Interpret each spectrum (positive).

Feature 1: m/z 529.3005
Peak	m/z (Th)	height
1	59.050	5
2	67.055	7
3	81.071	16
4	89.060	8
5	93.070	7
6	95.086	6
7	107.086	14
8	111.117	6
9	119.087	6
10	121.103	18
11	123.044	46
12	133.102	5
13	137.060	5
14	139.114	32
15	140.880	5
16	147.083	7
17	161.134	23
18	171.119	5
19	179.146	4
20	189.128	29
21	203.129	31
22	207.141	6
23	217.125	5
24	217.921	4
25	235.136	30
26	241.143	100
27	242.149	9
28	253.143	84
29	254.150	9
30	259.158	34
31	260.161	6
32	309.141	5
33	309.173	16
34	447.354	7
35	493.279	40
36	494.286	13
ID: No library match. No formula scored well. Neutral losses: 2 H2O to 493.279. By mass alone: 133.102 C10H13+, 111.117 C8H15+, 107.086 C8H11+, 95.086 C7H11+, 93.070 C7H9+, 89.060 C4H9O2+, 81.071 C6H9+, 67.055 C5H7+. tR 274 s.

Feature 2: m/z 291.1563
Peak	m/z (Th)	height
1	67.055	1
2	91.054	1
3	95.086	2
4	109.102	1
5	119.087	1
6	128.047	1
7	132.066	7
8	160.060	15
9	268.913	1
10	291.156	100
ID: Ion formula C15H24NaO4+; adduct and structure open. This ion alone may not settle the call. tR 281 s.

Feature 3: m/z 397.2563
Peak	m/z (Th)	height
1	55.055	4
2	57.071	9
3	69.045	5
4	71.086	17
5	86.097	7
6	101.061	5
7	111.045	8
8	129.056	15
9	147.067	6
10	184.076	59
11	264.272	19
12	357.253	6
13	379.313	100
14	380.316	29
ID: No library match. No formula scored well. By mass alone: 111.045 C6H7O2+, 101.061 C5H9O2+, 86.097 C5H12N+, 71.086 C5H11+, 57.071 C4H9+. tR 279 s.

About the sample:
Species: Homo sapiens
Instrument: Q Exactive
Study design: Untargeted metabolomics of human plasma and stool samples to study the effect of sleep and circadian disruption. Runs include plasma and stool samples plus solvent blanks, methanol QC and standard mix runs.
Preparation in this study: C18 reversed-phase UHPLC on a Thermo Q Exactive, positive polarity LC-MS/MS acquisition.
Method: C18 RP-UHPLC, positive mode, Q Exactive
Material: blood plasma
Dataset: ONR HumanStudy
MassIVE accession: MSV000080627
